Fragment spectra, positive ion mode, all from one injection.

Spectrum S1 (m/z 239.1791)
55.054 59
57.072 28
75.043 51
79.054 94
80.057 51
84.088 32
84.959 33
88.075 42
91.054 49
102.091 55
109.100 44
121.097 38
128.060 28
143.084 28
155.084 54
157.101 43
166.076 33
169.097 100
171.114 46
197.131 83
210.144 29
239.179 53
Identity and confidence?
Ion formula probably C18H23+. This scan alone may not settle the call. Observed at 185 s.

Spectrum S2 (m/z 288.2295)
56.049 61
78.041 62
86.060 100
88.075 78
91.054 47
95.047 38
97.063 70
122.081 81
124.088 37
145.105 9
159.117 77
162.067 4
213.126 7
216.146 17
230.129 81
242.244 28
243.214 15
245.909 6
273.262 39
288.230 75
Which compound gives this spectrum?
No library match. No formula scored well. Fragments with one fitting formula: 122.081 C4H12NO3+, 88.075 C4H10NO+, 86.060 C4H8NO+, 56.049 C3H6N+. Observed at 198 s.

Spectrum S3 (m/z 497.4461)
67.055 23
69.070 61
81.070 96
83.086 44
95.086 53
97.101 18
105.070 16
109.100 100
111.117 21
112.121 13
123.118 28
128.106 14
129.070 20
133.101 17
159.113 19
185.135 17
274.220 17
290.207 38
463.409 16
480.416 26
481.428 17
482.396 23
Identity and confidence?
Ion formula probably C33H57N2O+. This scan alone may not settle the call. (p = 0.76). Observed at 216 s.
Peaks:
481.428 = C33H55NO+•
133.101 = C10H13+
129.070 = C10H9+
111.117 = C8H15+
109.100 = C8H13+
105.070 = C8H9+
97.101 = C7H13+
95.086 = C7H11+
83.086 = C6H11+
81.070 = C6H9+
69.070 = C5H9+
67.055 = C5H7+

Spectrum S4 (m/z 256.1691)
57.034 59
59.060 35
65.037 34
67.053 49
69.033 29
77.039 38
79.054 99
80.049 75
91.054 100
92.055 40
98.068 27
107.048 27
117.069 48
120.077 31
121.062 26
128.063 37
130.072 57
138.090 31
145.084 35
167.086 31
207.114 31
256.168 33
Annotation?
Ion formula probably C17H22NO+. Observed at 230 s.

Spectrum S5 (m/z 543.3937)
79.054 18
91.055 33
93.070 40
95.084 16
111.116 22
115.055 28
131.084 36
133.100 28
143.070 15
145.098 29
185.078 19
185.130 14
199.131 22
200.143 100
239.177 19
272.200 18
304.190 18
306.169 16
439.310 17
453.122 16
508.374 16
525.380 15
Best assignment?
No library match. No formula scored well. Fragments with one fitting formula: 115.055 C9H7+, 93.070 C7H9+, 91.055 C7H7+, 79.054 C6H7+. Commonly read as 91.055 (benzyl or tropylium), though other structures fit. Observed at 241 s.

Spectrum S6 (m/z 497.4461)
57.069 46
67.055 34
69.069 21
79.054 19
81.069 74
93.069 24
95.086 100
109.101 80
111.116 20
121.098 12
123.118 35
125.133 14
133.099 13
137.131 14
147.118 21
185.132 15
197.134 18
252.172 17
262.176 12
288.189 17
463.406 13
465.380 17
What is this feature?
Ion formula probably C33H57N2O+. (p = 0.62). Observed at 243 s.
Peaks:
463.406 = C32H51N2+
185.132 = C14H17+
147.118 = C11H15+
125.133 = C9H17+
111.116 = C8H15+
109.101 = C8H13+
95.086 = C7H11+
93.069 = C7H9+
81.069 = C6H9+
79.054 = C6H7+
69.069 = C5H9+
67.055 = C5H7+
57.069 = C4H9+

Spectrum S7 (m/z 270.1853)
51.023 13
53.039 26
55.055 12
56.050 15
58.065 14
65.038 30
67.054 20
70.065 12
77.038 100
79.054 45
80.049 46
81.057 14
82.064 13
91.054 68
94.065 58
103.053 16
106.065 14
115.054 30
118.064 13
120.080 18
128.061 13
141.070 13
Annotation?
Ion C18H24NO+, likely [M+H]+ of C18H23NO; structure open. (p = 0.84). Observed at 249 s.
Peaks:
141.070 = C11H9+
120.080 = C8H10N+
115.054 = C9H7+
106.065 = C7H8N+
103.053 = C8H7+
94.065 = C6H8N+
91.054 = C7H7+
82.064 = C5H8N+
80.049 = C5H6N+
79.054 = C6H7+
77.038 = C6H5+
70.065 = C4H8N+
67.054 = C5H7+
65.038 = C5H5+
58.065 = C3H8N+
56.050 = C3H6N+
55.055 = C4H7+
53.039 = C4H5+
51.023 = C4H3+

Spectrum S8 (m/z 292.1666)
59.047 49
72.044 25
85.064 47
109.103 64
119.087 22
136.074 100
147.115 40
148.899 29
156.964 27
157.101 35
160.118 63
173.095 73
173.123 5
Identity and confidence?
The ion is C18H23NNaO+. This ion alone may not settle the call. Observed at 250 s.

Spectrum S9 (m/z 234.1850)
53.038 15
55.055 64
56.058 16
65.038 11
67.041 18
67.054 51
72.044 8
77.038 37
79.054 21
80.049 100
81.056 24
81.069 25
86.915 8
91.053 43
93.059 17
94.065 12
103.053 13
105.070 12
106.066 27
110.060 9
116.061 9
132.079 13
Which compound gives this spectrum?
Ion C15H24NO+, likely [M+H]+ of C15H23NO; structure open. (p = 0.78). Observed at 254 s.
Peaks:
110.060 = C6H8NO+
106.066 = C7H8N+
105.070 = C8H9+
103.053 = C8H7+
94.065 = C6H8N+
91.053 = C7H7+
80.049 = C5H6N+
79.054 = C6H7+
77.038 = C6H5+
72.044 = C3H6NO+
67.054 = C5H7+
65.038 = C5H5+
55.055 = C4H7+
53.038 = C4H5+

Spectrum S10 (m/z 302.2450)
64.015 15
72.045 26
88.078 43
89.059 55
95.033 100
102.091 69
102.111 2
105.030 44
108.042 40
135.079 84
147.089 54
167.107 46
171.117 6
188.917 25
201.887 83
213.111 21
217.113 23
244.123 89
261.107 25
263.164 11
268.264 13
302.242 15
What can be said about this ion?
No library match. No formula scored well. Fragments with one fitting formula: 89.059 C4H9O2+. Commonly read as 89.059 (polyethylene glycol unit), though other structures fit. Observed at 263 s.

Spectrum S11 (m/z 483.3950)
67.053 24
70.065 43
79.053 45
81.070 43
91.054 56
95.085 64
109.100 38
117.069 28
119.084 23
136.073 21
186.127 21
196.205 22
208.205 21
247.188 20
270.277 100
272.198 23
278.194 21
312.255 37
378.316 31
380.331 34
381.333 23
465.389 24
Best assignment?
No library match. No formula scored well. Fragments with one fitting formula: 117.069 C9H9+, 95.085 C7H11+, 91.054 C7H7+, 81.070 C6H9+, 70.065 C4H8N+, 67.053 C5H7+. Commonly read as 91.054 (benzyl or tropylium), 70.065 (proline immonium), though other structures fit. Observed at 276 s.

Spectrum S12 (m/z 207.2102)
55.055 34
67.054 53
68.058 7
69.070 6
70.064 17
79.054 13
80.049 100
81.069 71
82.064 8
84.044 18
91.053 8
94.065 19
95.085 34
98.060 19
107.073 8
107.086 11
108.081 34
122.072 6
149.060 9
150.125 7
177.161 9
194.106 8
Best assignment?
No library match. No formula scored well. Fragments with one fitting formula: 107.086 C8H11+, 95.085 C7H11+, 81.069 C6H9+, 79.054 C6H7+, 69.070 C5H9+, 67.054 C5H7+, 55.055 C4H7+. Observed at 278 s.

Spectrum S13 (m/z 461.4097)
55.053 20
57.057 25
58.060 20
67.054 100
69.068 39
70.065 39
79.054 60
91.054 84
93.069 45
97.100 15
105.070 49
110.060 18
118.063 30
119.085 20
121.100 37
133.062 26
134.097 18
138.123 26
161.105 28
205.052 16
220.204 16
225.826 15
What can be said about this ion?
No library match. Tentative formulas, best first: C29H53N2O2+, score 0.24. Fragments with one fitting formula: 134.097 C9H12N+, 119.085 C9H11+, 110.060 C6H8NO+, 105.070 C8H9+, 97.100 C7H13+, 91.054 C7H7+, 79.054 C6H7+, 70.065 C4H8N+, 67.054 C5H7+. Commonly read as 91.054 (benzyl or tropylium), 70.065 (proline immonium), though other structures fit. Observed at 287 s.

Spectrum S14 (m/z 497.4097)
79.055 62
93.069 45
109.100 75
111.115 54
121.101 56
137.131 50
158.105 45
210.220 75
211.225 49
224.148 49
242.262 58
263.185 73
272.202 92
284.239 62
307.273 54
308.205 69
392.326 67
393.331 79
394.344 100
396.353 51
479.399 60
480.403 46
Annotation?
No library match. No formula scored well. Mass differences fit H2O to 479.399. Fragments with one fitting formula: 121.101 C9H13+, 109.100 C8H13+, 79.055 C6H7+. Observed at 302 s.

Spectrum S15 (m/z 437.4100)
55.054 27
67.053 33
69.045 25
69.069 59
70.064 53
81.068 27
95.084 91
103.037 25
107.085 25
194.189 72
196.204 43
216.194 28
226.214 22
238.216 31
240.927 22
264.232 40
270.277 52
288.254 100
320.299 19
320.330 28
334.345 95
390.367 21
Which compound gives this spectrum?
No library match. No formula scored well. Fragments with one fitting formula: 107.085 C8H11+, 69.069 C5H9+, 69.045 C3H5N2+, 67.053 C5H7+, 55.054 C4H7+. Observed at 303 s.

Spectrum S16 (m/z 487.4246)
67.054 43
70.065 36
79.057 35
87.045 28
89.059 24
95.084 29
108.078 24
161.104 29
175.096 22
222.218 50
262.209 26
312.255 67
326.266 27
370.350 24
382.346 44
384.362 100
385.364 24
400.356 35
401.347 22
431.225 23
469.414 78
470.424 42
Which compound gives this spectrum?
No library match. No formula scored well. Mass differences fit H2O to 469.414. Fragments with one fitting formula: 89.059 C4H9O2+, 70.065 C4H8N+, 67.054 C5H7+. Commonly read as 89.059 (polyethylene glycol unit), 70.065 (proline immonium), though other structures fit. Observed at 313 s.

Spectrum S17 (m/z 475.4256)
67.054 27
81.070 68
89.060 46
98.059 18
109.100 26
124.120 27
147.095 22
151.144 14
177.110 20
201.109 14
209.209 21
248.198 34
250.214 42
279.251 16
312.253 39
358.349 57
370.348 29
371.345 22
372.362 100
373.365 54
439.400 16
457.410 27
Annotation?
Ion formula probably C30H55N2O2+. Observed at 314 s.

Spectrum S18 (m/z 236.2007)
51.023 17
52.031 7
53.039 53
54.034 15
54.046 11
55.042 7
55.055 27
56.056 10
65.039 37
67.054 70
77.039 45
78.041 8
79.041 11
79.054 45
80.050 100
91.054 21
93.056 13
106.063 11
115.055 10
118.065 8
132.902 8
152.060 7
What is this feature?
Ion C15H26NO+, likely [M+H]+ of C15H25NO; structure open. (p = 0.84). Observed at 317 s.
Peaks:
118.065 = C8H8N+
93.056 = C6H7N+•
91.054 = C7H7+
80.050 = C5H6N+
79.054 = C6H7+
77.039 = C6H5+
67.054 = C5H7+
65.039 = C5H5+
55.055 = C4H7+
54.034 = C3H4N+
53.039 = C4H5+
51.023 = C4H3+

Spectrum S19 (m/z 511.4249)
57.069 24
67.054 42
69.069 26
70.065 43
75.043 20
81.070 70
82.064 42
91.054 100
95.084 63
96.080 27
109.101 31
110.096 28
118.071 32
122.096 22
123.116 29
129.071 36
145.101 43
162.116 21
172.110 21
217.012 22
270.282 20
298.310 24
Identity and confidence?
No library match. No formula scored well. Fragments with one fitting formula: 145.101 C11H13+, 123.116 C9H15+, 122.096 C8H12N+, 110.096 C7H12N+, 109.101 C8H13+, 96.080 C6H10N+, 91.054 C7H7+, 81.070 C6H9+, 75.043 C3H7O2+, 70.065 C4H8N+, 67.054 C5H7+, 57.069 C4H9+. Commonly read as 91.054 (benzyl or tropylium), 70.065 (proline immonium), though other structures fit. Observed at 329 s.

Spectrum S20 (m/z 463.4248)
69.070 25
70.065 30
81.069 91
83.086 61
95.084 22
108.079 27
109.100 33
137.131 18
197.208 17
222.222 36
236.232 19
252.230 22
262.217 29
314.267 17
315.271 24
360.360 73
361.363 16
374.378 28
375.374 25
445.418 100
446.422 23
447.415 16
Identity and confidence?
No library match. No formula scored well. Fragments with one fitting formula: 83.086 C6H11+, 81.069 C6H9+, 70.065 C4H8N+, 69.070 C5H9+. Commonly read as 70.065 (proline immonium), though other structures fit. Observed at 331 s.

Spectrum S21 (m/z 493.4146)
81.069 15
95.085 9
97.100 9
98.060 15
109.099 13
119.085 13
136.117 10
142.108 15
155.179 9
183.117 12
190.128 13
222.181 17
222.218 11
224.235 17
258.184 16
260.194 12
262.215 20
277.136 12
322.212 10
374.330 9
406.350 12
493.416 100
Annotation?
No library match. No formula scored well. Fragments with one fitting formula: 155.179 C11H23+, 142.108 C5H12N5+, 119.085 C9H11+, 97.100 C7H13+, 95.085 C7H11+, 81.069 C6H9+. Observed at 332 s.

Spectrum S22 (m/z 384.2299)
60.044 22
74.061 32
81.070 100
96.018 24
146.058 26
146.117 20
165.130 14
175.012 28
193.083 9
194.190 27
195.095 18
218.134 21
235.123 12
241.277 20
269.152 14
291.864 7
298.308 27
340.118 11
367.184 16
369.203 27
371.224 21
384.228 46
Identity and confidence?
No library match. No formula scored well. Fragments with one fitting formula: 81.070 C6H9+, 60.044 C2H6NO+. Observed at 336 s.

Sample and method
Organism or sample type: Tunicata
Acquired on: 6545 Q-TOF LC/MS
Preparation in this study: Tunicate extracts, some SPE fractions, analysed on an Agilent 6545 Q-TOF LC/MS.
Material: tunicate
Method: Agilent 6545 Q-TOF LC/MS
Project: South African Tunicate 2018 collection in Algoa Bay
